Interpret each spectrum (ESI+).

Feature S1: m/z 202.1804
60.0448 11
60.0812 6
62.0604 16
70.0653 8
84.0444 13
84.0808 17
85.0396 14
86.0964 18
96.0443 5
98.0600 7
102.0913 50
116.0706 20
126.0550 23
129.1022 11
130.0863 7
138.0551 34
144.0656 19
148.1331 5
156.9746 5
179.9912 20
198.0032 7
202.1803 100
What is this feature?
[M+H]+ of C11H23NO2; a weak lead is 4-Hydroxy-1-(2-hydroxyethyl)-2,2,6,6-tetramethylpiperidine, CC1(C)CC(O)CC(C)(C)N1CCO or something close to it. tR 0.4 min.
Chance of each structure for C11H23NO2 [M+H]+: 4-Hydroxy-1-(2-hydroxyethyl)-2,2,6,6-tetramethylpiperidine, CC1(C)CC(O)CC(C)(C)N1CCO (29%) | 1-(2-hydroxyethyl)-2,2,5,5-tetramethylpiperidin-4-ol, CC1(C)CN(CCO)C(C)(C)CC1O (5%) | 1-hydroxy-2,2,6-trimethyl-6-propylpiperidin-4-ol, CCCC1(C)CC(O)CC(C)(C)N1O (4%) | something else (62%)
Fragment ions: 60.0448 C2H6NO+ | 60.0812 C3H10N+ | 62.0604 C2H8NO+ | 70.0653 C4H8N+ | 84.0444 C4H6NO+ | 84.0808 C5H10N+ | 86.0964 C5H12N+ | 98.0600 C5H8NO+ | 102.0913 C5H12NO+ | 116.0706 C5H10NO2+ loss of C6H14 | 130.0863 C6H12NO2+ loss of C5H12 | 148.1331 C7H18NO2+ loss of C4H6 | 202.1803 C11H24NO2+ (precursor)

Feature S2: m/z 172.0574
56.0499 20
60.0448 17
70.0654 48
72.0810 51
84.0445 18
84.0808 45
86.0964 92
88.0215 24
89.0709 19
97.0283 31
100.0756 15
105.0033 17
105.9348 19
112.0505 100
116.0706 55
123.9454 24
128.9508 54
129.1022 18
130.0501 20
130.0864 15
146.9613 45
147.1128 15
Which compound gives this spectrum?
By mass alone: 130.0501 C5H8NO3+, 116.0706 C5H10NO2+, 72.0810 C4H10N+, 70.0654 C4H8N+, 60.0448 C2H6NO+, 56.0499 C3H6N+. Formula: undetermined. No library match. tR 0.4 min.

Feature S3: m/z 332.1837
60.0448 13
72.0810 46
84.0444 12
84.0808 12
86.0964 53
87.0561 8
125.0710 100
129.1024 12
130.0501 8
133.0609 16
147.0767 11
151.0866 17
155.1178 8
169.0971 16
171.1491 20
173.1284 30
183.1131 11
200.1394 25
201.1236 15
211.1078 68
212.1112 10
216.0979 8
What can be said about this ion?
Ion C14H26N3O6+, likely [M+H]+ of C14H25N3O6; structure open. tR 0.5 min.
Fragment ions: 60.0448 C2H6NO+ | 72.0810 C4H10N+ | 84.0444 C4H6NO+ | 84.0808 C5H10N+ | 86.0964 C5H12N+ | 87.0561 C3H7N2O+ | 125.0710 C6H9N2O+ | 129.1024 C6H13N2O+ | 130.0501 C5H8NO3+ | 133.0609 C4H9N2O3+ | 147.0767 C5H11N2O3+ | 151.0866 C8H11N2O+ | 155.1178 C8H15N2O+ | 169.0971 C8H13N2O2+ | 171.1491 C9H19N2O+ | 173.1284 C8H17N2O2+ | 183.1131 C9H15N2O2+ | 200.1394 C9H18N3O2+ | 201.1236 C9H17N2O3+ | 211.1078 C10H15N2O3+ | 216.0979 C8H14N3O4+

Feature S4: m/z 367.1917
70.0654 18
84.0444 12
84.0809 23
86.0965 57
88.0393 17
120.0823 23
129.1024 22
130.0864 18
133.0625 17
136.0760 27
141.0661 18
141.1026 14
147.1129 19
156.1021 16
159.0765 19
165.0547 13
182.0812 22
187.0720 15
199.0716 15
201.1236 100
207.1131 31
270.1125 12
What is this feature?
By mass alone: 88.0393 C3H6NO2+, 86.0965 C5H12N+, 84.0809 C5H10N+, 84.0444 C4H6NO+, 70.0654 C4H8N+. Formula: undetermined. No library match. tR 0.7 min.

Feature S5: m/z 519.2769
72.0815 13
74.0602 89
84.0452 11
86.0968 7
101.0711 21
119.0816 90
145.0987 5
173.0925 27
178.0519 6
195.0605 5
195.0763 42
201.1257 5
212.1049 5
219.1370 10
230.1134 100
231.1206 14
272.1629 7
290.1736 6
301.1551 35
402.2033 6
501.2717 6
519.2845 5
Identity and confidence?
By mass alone: 101.0711 C4H9N2O+, 86.0968 C5H12N+, 84.0452 C4H6NO+, 74.0602 C3H8NO+, 72.0815 C4H10N+. Formula: undetermined. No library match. tR 0.7 min.

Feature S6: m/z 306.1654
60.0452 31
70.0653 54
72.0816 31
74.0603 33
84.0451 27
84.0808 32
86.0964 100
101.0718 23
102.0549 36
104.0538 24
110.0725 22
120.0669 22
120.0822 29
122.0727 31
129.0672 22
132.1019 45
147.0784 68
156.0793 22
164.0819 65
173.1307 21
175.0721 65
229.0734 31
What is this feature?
[M+H]+ of C12H23N3O6; a weak lead is Ser-Ser-Ile, CCC(C)C(NC(=O)C(CO)NC(=O)C(N)CO)C(=O)O or something close to it. tR 0.8 min.
Chance of each structure for C12H23N3O6 [M+H]+: Ser-Ser-Leu, CC(C)CC(NC(=O)C(CO)NC(=O)C(N)CO)C(=O)O (30%) | Ser-Ser-Ile, CCC(C)C(NC(=O)C(CO)NC(=O)C(N)CO)C(=O)O (17%) | something else (53%)
Fragment ions: 60.0452 C2H6NO+ | 70.0653 C4H8N+ | 72.0816 C4H10N+ | 74.0603 C3H8NO+ | 84.0451 C4H6NO+ | 84.0808 C5H10N+ | 86.0964 C5H12N+ | 101.0718 C4H9N2O+ | 102.0549 C4H8NO2+ | 122.0727 C8H10O+• | 132.1019 C6H14NO2+ | 147.0784 C8H9N3+• | 164.0819 C8H10N3O+ | 175.0721 C6H11N2O4+

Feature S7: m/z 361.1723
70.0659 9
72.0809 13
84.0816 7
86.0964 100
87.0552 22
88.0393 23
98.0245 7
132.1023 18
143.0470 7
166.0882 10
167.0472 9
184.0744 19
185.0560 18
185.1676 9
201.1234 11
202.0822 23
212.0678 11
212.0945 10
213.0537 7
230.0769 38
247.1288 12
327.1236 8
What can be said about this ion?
Ion C14H25N4O7+, likely [M+H]+ of C14H24N4O7; structure open. Class: Polypeptides. tR 0.8 min.
Chance of each structure for C14H24N4O7 [M+H]+: Asn-Asp-Ile, CCC(C)C(NC(=O)C(CC(=O)O)NC(=O)C(N)CC(N)=O)C(=O)O (30%) | Asn-Asp-Leu, CC(C)CC(NC(=O)C(CC(=O)O)NC(=O)C(N)CC(N)=O)C(=O)O (3%) | something else (67%)
Fragment ions: 70.0659 C4H8N+ | 72.0809 C4H10N+ | 84.0816 C5H10N+ | 86.0964 C5H12N+ | 87.0552 C3H7N2O+ | 88.0393 C3H6NO2+ | 98.0245 C4H4NO2+ | 132.1023 C6H14NO2+ | 185.0560 C7H9N2O4+ | 201.1234 C9H17N2O3+ | 202.0822 C7H12N3O4+ | 212.0945 C13H12N2O+• | 230.0769 C8H12N3O5+ | 247.1288 C10H19N2O5+

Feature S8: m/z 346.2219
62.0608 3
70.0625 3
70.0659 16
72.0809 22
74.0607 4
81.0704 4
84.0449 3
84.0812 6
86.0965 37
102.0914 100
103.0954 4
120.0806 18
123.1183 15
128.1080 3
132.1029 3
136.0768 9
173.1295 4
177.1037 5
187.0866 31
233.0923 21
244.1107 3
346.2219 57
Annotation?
Ion C17H32NO6+, likely [M+H]+ of C17H31NO6; structure open. A better scan would help confirm this. tR 1.3 min.
Chance of each structure for C17H31NO6 [M+H]+: CC1(C)CC(OC(=O)CCC(=O)OCCO)CC(C)(C)N1CCO (in silico) (13%) | CC1(C)CC(OCCOC(=O)CCC(=O)O)CC(C)(C)N1CCO (in silico) (4%) | something else (83%)
Fragment ions: 70.0659 C4H8N+ | 72.0809 C4H10N+ | 74.0607 C3H8NO+ | 84.0812 C5H10N+ | 86.0965 C5H12N+ | 102.0914 C5H12NO+ | 120.0806 C8H10N+ | 136.0768 C8H10NO+ | 346.2219 C17H32NO6+ (precursor)

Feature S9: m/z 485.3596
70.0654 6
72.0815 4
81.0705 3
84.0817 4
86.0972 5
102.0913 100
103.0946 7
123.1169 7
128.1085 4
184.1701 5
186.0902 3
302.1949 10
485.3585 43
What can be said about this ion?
[M+H]+ of C26H48N2O6, probably CC1(C)CC(OC(=O)CCC(=O)OC2CC(C)(C)N(CCO)C(C)(C)C2)CC(C)(C)N1CCO. tR 1.6 min.
Chance of each structure for C26H48N2O6 [M+H]+: CC1(C)CC(OC(=O)CCC(=O)OC2CC(C)(C)N(CCO)C(C)(C)C2)CC(C)(C)N1CCO (71%) | CCON1C(C)(C)CC(OC(=O)CCC(=O)OC2CC(C)(C)N(OCC)C(C)(C)C2)CC1(C)C (4%) | something else (25%)
Fragment ions: 70.0654 C4H8N+ | 84.0817 C5H10N+ tetrahydropyridinium (piperidine type) | 86.0972 C5H12N+ | 102.0913 C5H12NO+ | 123.1169 C9H15+ | 184.1701 C11H22NO+ (*C1CC(C)(C)N(CCO)C(C)(C)C1) | 302.1949 C15H28NO5+ (*OC(=O)CCC(=O)OC1CC(C)(C)N(CCO)C(C)(C)C1) | 485.3585 C26H49N2O6+ (precursor)

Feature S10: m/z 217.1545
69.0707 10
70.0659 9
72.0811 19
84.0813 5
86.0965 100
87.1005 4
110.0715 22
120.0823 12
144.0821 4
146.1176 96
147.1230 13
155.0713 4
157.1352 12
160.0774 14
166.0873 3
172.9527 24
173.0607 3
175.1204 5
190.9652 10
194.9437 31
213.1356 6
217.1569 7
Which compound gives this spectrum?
Ion C10H21N2O3+, likely [M+H]+ of C10H20N2O3; structure open. Class: Carboxylic acids and derivatives. A better scan would help confirm this. tR 1.9 min.
Fragment ions: 69.0707 C5H9+ | 70.0659 C4H8N+ | 72.0811 C4H10N+ | 84.0813 C5H10N+ | 86.0965 C5H12N+ | 146.1176 C7H16NO2+ loss of C3H5NO | 217.1569 C10H21N2O3+ (precursor)

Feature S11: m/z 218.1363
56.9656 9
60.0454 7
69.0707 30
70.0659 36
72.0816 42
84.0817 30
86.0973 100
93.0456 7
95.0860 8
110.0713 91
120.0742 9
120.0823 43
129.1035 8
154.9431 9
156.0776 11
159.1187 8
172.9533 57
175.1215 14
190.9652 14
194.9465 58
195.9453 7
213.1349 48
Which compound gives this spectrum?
Formula: undetermined. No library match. tR 1.9 min.

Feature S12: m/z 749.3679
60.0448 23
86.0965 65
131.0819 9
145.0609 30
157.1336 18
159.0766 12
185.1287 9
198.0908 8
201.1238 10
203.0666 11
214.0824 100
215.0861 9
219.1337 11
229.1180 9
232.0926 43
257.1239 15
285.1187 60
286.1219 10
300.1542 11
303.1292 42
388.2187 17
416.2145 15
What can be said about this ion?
Ion formula probably C30H53N8O14+. tR 2.3 min.
Fragment ions: 60.0448 C2H6NO+ | 86.0965 C5H12N+ | 131.0819 C5H11N2O2+ | 145.0609 C5H9N2O3+ | 157.1336 C8H17N2O+ | 159.0766 C6H11N2O3+ | 185.1287 C9H17N2O2+ | 198.0908 C13H12NO+ | 201.1238 C9H17N2O3+ | 219.1337 C9H19N2O4+ | 229.1180 C10H17N2O4+

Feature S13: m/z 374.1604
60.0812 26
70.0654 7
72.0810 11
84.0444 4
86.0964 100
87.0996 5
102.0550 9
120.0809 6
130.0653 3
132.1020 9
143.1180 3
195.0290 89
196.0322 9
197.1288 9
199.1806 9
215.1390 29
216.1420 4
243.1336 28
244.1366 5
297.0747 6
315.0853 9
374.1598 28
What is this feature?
Ion formula probably C20H24NO6+. tR 2.4 min.
Fragment ions: 60.0812 C3H10N+ | 70.0654 C4H8N+ | 72.0810 C4H10N+ | 86.0964 C5H12N+ | 102.0550 C4H8NO2+ | 120.0809 C8H10N+ | 132.1020 C6H14NO2+ | 195.0290 C9H7O5+ | 297.0747 C17H13O5+ loss of C3H11NO | 315.0853 C17H15O6+ loss of C3H9N | 374.1598 C20H24NO6+ (precursor)

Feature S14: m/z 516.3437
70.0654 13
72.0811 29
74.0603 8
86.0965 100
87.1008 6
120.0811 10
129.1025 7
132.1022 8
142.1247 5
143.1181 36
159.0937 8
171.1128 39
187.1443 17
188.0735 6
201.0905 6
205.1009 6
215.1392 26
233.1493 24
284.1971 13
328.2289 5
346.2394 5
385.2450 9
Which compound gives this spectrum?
By mass alone: 120.0811 C8H10N+, 86.0965 C5H12N+, 74.0603 C3H8NO+, 72.0811 C4H10N+, 70.0654 C4H8N+. Formula: undetermined. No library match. tR 2.7 min.

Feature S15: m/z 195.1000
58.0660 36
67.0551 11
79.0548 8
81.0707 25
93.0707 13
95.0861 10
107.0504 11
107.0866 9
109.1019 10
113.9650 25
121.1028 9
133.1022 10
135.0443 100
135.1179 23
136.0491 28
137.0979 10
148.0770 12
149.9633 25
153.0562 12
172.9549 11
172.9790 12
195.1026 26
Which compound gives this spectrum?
Ion formula probably C11H15O3+. This ion alone may not settle the call. tR 3.1 min.

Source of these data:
Species: Mus musculus
Instrument: Q-Exactive
Preparation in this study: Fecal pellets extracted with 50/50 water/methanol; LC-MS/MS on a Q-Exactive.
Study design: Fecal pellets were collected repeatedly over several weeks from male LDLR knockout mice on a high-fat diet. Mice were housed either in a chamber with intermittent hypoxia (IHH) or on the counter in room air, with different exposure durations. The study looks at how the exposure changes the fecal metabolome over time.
Dose: 4 weeks
Treatment: room air control
Time: collection 4
Latitude and longitude as deposited: 32.84 N, 117.26 W
Genotype: LDLR knockout
Extract: 50/50 water/methanol
Cage: 11
Medium: high-fat diet
Material: feces
Setting: On counter
Title: Mouse Fecal Metabolites
